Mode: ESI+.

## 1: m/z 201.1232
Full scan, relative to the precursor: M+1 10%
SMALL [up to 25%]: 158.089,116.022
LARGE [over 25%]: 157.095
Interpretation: Ion formula probably C9H17N2O3+. This scan alone may not settle the call. Much of the strong signal is not assigned to this ion. Elutes at 7.5 min. CE 35.

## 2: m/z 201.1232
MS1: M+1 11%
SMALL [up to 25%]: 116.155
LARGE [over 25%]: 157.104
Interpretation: Ion formula probably C9H17N2O3+. This scan alone may not settle the call. Much of the strong signal is not assigned to this ion. Elutes at 7.5 min. CE 35.

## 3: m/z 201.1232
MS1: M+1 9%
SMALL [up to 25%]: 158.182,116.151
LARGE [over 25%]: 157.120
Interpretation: Ion formula probably C9H17N2O3+. This scan alone may not settle the call. Much of the strong signal is not assigned to this ion. Elutes at 7.5 min. CE 35.

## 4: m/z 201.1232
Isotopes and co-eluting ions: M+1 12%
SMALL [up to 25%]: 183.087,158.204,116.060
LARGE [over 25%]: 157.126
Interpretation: Ion formula probably C9H17N2O3+. This scan alone may not settle the call. Much of the strong signal is not assigned to this ion. Elutes at 7.5 min. CE 35.

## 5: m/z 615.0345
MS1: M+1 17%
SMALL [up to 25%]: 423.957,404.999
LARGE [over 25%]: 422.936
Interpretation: Reads as inorganic or metal-containing ion. (p = 0.80). Elutes at 10.9 min. CE 35.

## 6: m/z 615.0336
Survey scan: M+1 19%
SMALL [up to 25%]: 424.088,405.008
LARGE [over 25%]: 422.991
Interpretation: Reads as inorganic or metal-containing ion. This scan alone may not settle the call. (p = 0.78). Elutes at 10.9 min. CE 35.

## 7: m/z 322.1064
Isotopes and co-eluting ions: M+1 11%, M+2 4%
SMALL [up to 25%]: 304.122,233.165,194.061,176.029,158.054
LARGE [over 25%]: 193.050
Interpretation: Reads as metal adduct ion. (p = 0.55). Elutes at 11.4 min. CE 35.

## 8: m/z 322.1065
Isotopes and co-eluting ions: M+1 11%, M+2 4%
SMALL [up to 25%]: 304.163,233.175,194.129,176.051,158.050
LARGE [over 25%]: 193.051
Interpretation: Reads as metal adduct ion. (p = 0.55). Elutes at 11.4 min. CE 35.

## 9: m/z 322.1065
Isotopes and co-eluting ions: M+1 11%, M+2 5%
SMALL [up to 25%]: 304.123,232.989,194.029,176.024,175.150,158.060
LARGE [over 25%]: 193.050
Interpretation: Reads as metal adduct ion. (p = 0.55). Elutes at 11.7 min. CE 35.

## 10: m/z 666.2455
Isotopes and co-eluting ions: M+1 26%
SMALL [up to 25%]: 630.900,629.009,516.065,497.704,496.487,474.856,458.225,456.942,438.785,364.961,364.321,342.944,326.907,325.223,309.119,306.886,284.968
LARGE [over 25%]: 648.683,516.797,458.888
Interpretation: Ion formula probably C24H44NO20+. Much of the strong signal is not assigned to this ion. Elutes at 13.8 min. CE 35.

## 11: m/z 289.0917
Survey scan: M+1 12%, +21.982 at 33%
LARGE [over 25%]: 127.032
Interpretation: Ion formula probably C12H17O8+. This scan alone may not settle the call. Much of the strong signal is not assigned to this ion. Elutes at 17.8 min. CE 35.

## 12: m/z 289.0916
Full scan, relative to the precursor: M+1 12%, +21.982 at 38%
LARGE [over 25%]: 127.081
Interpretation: Ion formula probably C12H17O8+. This scan alone may not settle the call. Much of the strong signal is not assigned to this ion. Elutes at 17.8 min. CE 35.

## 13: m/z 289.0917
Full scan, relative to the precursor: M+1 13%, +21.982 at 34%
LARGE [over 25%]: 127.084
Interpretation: Ion formula probably C12H17O8+. This scan alone may not settle the call. Much of the strong signal is not assigned to this ion. Elutes at 17.8 min. CE 35.

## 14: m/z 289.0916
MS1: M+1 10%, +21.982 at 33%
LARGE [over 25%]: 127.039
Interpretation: Ion formula probably C12H17O8+. (p = 0.71). Elutes at 17.8 min. CE 35.
Assigned peaks: 127.039: C6H7O3+

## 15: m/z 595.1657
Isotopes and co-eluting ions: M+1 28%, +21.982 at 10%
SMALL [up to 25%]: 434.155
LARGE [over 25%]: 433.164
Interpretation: Composition C27H31O15+; not identified further. This scan alone may not settle the call. (p = 0.94). Elutes at 24.8 min. CE 35.

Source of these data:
Listed for the study as a whole: Lotus japonicus, blank sample
Instrument: LTQ-FT (Thermo Fisher Scientific)
Run details: organism: Lotus japonicus; tissue: flower; ecotype: MG-20
Data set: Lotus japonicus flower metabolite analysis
